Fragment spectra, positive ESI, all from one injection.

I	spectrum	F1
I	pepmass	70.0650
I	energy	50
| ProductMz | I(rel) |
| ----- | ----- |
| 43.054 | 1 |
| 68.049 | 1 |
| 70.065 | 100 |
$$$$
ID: The ion is C4H8N+. RT 15.0 min.
Peak formulas, by exact mass: 43.054 C3H7+ (HCN lost) | 70.065 C4H8N+ precursor

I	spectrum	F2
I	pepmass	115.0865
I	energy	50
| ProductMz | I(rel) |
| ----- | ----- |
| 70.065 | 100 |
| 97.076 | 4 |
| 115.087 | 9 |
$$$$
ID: The ion is C5H11N2O+. Likely class: Carboxylic acids and derivatives. RT 15.0 min.
Possible structures (probability): 3-aminopiperidin-2-one, NC1CCCNC1=O as [M+H]+ (14%) | Ornithine, NCCCC(N)C(=O)O as [M+H-H2O]+ (14%) | prolinamide, NC(=O)C1CCCN1 as [M+H]+ (7%) | other (65%)
Peak formulas, by exact mass: 70.065 C4H8N+ (CH3NO lost) | 97.076 C5H9N2+ (H2O lost) | 115.087 C5H11N2O+ precursor

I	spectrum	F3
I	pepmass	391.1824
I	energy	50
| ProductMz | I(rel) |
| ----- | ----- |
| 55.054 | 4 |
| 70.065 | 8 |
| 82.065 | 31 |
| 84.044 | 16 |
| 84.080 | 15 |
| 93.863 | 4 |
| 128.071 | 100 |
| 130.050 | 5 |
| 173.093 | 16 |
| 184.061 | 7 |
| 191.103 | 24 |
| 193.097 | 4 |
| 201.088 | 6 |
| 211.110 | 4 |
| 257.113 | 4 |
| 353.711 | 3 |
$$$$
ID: [M+H]+ of C15H26N4O8; a weak lead is alanyl-gamma-glutamyl-meso-diaminopimelic acid, CC(N)C(=O)NC(CCC(=O)NC(CCCC(N)C(=O)O)C(=O)O)C(=O)O or something close to it. Likely class: Carboxylic acids and derivatives. RT 15.0 min.
Possible structures for C15H26N4O8 [M+H]+ (probability): alanyl-gamma-glutamyl-meso-diaminopimelic acid, CC(N)C(=O)NC(CCC(=O)NC(CCCC(N)C(=O)O)C(=O)O)C(=O)O (62%) | other (38%)
Peak formulas, by exact mass: 70.065 C4H8N+ | 82.065 C5H8N+ | 84.044 C4H6NO+ | 84.080 C5H10N+ | 128.071 C6H10NO2+ | 130.050 C5H8NO3+ | 173.093 C7H13N2O3+ | 184.061 C8H10NO4+ | 191.103 C7H15N2O4+ | 193.097 C10H13N2O2+

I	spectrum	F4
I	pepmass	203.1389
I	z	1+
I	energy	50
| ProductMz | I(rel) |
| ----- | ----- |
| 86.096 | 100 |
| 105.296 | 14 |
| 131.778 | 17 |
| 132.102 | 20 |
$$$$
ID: C9H19N2O3+; most likely C9H18N2O3 as [M+H]+. No structure assigned. Likely class: Carboxylic acids and derivatives. RT 15.0 min.
Possible structures for C9H18N2O3 [M+H]+ (probability): Ala-Leu, CC(C)CC(NC(=O)C(C)N)C(=O)O (39%) | Ala-Ile, CCC(C)C(NC(=O)C(C)N)C(=O)O (10%) | other (51%)
Peak formulas, by exact mass: 86.096 C5H12N+ | 132.102 C6H14NO2+ (C3H5NO lost)

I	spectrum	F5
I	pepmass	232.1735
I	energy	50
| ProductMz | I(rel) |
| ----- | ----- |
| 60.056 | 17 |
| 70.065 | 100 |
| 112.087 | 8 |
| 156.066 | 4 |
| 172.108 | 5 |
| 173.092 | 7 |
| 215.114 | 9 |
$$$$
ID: C11H23N2O3+; most likely C11H22N2O3 as [M+H]+. No structure assigned. Likely class: Carboxylic acids and derivatives. What was isolated is the M+1 isotope of that ion. The spectrum may be mixed. RT 15.0 min.

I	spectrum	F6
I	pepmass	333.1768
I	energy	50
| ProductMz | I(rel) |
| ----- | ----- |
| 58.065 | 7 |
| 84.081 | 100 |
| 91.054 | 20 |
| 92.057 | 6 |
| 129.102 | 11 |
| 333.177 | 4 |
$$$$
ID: C13H25N4O6+; most likely C13H24N4O6 as [M+H]+. No structure assigned. RT 15.0 min.
Peak formulas, by exact mass: 58.065 C3H8N+ | 84.081 C5H10N+ | 91.054 C7H7+ | 129.102 C6H13N2O+ | 333.177 C13H25N4O6+ precursor

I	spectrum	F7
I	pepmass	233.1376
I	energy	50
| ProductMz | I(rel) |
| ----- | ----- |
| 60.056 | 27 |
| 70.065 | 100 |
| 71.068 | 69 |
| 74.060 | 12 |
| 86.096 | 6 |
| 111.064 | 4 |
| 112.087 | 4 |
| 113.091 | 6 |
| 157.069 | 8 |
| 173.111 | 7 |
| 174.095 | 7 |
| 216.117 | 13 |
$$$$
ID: By mass alone: 86.096 C5H12N+, 74.060 C3H8NO+, 70.065 C4H8N+. The spectrum may be mixed. RT 15.0 min.

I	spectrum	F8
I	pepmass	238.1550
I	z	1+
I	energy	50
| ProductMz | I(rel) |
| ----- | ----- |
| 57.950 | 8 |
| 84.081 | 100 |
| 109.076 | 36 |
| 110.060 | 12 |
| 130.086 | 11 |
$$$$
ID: C12H20N3O2+; most likely C12H19N3O2 as [M+H]+. No structure assigned. Likely class: Carboxylic acids and derivatives. RT 15.1 min.
Possible structures for C12H19N3O2 [M+H]+ (probability): 2-amino-6-(pyridin-2-ylmethylamino)hexanoic acid, NC(CCCCNCc1ccccn1)C(=O)O (49%) | other (51%)
Peak formulas, by exact mass: 84.081 C5H10N+ | 109.076 C6H9N2+ | 110.060 C6H8NO+ | 130.086 C6H12NO2+

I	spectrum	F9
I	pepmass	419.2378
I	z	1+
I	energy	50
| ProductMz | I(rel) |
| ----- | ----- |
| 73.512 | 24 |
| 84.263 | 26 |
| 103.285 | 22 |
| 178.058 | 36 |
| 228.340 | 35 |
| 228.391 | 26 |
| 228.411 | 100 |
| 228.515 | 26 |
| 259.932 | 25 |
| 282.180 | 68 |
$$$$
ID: The ion is C18H32N6NaO4+. A better scan would help confirm this. Much of the strong signal is not assigned to this ion. RT 15.1 min.

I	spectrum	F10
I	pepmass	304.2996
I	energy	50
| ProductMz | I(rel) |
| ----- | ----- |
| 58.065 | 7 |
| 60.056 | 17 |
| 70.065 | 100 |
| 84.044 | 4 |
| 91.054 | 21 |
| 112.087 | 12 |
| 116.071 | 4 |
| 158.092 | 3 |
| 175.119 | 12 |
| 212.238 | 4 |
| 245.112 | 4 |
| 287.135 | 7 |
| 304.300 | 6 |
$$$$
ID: [M]+ of C21H38N; a weak lead is Benzododecinium, CCCCCCCCCCCC[N+](C)(C)Cc1ccccc1 or something close to it. The spectrum may be mixed. RT 15.1 min.
Possible structures for C21H38N [M]+ (probability): Benzododecinium, CCCCCCCCCCCC[N+](C)(C)Cc1ccccc1 (68%) | other (32%)
Peak formulas, by exact mass: 58.065 C3H8N+ | 70.065 C4H8N+ | 91.054 C7H7+ | 304.300 C21H38N+ precursor

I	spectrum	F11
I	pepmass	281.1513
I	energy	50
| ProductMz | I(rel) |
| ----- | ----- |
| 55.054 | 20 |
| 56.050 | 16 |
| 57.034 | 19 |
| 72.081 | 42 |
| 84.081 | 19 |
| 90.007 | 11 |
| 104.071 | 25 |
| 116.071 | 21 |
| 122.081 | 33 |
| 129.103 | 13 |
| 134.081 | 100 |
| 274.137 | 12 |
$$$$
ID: By mass alone: 134.081 C5H12NO3+, 122.081 C4H12NO3+, 104.071 C4H10NO2+, 84.081 C5H10N+, 72.081 C4H10N+, 57.034 C3H5O+, 56.050 C3H6N+, 55.054 C4H7+. RT 15.1 min.

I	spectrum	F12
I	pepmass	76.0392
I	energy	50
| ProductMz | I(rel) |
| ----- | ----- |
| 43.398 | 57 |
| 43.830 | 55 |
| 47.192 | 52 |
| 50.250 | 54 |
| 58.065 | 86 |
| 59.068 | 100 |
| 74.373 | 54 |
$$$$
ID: Ion formula probably C2H6NO2+. Much of the strong signal is not assigned to this ion. RT 15.1 min.

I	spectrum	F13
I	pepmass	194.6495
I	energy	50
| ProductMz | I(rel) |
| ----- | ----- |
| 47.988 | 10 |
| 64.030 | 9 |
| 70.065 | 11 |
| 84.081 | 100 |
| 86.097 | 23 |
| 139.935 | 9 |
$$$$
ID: Unknown. RT 15.1 min.

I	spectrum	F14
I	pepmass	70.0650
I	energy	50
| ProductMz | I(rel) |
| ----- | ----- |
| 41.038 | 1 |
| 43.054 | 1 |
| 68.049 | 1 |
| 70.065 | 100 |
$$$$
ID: The ion is C4H8N+. RT 15.1 min.
Peak formulas, by exact mass: 41.038 C3H5+ (CH3N lost) | 43.054 C3H7+ (HCN lost) | 70.065 C4H8N+ precursor

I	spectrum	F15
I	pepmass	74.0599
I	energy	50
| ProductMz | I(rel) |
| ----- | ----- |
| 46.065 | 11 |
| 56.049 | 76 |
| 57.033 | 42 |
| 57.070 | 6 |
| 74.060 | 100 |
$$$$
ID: C3H8NO+; most likely C3H7NO as [M+H]+. No structure assigned. RT 15.1 min.
Possible structures for C3H7NO [M+H]+ (probability): Aminoacetone, CC(=O)CN (39%) | Propanamide, CCC(N)=O (9%) | 2-aminoprop-2-en-1-ol, C=C(N)CO (3%) | other (49%)
Peak formulas, by exact mass: 46.065 C2H8N+ (CO lost) | 56.049 C3H6N+ (H2O lost) | 57.033 C3H5O+ (NH3 lost) | 74.060 C3H8NO+ precursor

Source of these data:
Organism or sample type: Escherichia coli
Mass spectrometer: Thermo Orbitrap Exploris 240
Strain: clinical isolate
Time: 4 h
Dose: 4x MIC
Material: culture supernatant
Title: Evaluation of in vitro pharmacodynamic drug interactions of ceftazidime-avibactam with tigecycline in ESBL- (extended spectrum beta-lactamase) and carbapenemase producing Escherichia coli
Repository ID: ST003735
